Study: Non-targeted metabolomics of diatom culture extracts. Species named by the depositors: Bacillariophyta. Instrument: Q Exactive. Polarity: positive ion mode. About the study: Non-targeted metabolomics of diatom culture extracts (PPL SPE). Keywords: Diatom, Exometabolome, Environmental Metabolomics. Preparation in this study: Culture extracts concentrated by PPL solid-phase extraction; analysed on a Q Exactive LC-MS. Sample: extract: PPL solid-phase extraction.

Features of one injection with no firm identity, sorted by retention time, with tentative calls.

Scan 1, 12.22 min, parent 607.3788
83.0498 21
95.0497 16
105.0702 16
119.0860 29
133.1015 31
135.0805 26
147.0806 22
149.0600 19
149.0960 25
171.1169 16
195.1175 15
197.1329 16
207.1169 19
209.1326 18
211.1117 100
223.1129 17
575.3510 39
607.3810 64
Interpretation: Ion formula probably C41H51O4+. Confidence 0.64.
Peak formulas, by exact mass: 83.0498 C5H7O+; 95.0497 C6H7O+; 105.0702 C8H9+; 119.0860 C9H11+; 147.0806 C10H11O+; 149.0600 C9H9O2+; 171.1169 C13H15+; 195.1175 C15H15+; 197.1329 C15H17+; 207.1169 C16H15+; 209.1326 C16H17+; 211.1117 C15H15O+; 223.1129 C16H15O+; 575.3510 C40H47O3+ (loss of CH4O); 607.3810 precursor

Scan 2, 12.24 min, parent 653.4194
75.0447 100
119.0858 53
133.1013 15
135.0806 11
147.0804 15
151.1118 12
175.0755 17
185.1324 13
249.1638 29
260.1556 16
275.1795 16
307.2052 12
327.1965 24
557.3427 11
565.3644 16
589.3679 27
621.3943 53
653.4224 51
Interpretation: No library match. No confident formula. Precursor loses CH4O to 621.3943. Fragments with one fitting formula: 151.1118 C10H15O+, 119.0858 C9H11+.

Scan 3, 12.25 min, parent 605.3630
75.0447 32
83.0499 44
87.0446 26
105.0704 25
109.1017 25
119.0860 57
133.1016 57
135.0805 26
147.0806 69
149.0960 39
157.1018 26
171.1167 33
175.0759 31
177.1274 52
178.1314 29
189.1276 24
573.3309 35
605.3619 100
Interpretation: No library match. Formula candidates: C41H49O4+ (75% of fragment height). Fragments with one fitting formula: 171.1167 C13H15+, 157.1018 C12H13+, 119.0860 C9H11+, 109.1017 C8H13+, 105.0704 C8H9+.

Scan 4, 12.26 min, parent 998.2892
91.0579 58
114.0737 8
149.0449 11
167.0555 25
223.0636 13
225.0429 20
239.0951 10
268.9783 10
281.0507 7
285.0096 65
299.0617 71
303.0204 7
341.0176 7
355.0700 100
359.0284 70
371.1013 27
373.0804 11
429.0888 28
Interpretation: Likely siloxane background ion. Confidence 0.95.

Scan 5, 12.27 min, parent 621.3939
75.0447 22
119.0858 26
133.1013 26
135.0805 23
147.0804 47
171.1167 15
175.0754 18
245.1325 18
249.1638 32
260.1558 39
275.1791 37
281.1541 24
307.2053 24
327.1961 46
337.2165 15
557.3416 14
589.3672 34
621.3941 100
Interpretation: Ion formula probably C42H53O4+. Confidence 0.88.
Peak formulas, by exact mass: 75.0447 C3H7O2+; 119.0858 C9H11+; 147.0804 C10H11O+; 171.1167 C13H15+; 175.0754 C11H11O2+; 245.1325 C19H17+; 249.1638 C19H21+; 260.1558 C20H20+•; 275.1791 C21H23+; 281.1541 C19H21O2+; 307.2053 C22H27O+; 327.1961 C21H27O3+; 337.2165 C23H29O2+; 557.3416 C40H45O2+ (loss of C2H8O2); 589.3672 C41H49O3+ (loss of CH4O); 621.3941 precursor

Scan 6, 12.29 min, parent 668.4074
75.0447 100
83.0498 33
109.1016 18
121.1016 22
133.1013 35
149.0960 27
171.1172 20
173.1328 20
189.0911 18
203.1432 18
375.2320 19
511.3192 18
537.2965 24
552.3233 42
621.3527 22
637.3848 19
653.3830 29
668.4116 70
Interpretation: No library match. No confident formula. Fragments with one fitting formula: 173.1328 C13H17+, 171.1172 C13H15+, 109.1016 C8H13+.

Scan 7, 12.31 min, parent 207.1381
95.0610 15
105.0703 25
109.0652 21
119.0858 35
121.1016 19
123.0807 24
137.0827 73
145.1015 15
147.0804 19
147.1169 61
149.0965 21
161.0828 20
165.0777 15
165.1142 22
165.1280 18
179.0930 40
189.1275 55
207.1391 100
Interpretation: The ion is C13H19O2+. Confidence 1.00.
Peak formulas, by exact mass: 105.0703 C8H9+ (loss of C5H10O2); 109.0652 C7H9O+ (loss of C6H10O); 119.0858 C9H11+ (loss of C4H8O2); 147.0804 C10H11O+ (loss of C3H8O); 147.1169 C11H15+ (loss of C2H4O2); 165.1280 C11H17O+ (loss of C2H2O); 189.1275 C13H17O+ (loss of H2O); 207.1391 precursor

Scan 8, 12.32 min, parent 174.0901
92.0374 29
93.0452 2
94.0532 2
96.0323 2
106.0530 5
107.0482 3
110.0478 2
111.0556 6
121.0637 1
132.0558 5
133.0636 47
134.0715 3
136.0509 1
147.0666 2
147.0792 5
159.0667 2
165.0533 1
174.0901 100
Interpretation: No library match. No confident formula. Precursor loses HCN to 147.0792. Fragments with one fitting formula: 134.0715 C7H8N3+, 132.0558 C7H6N3+.
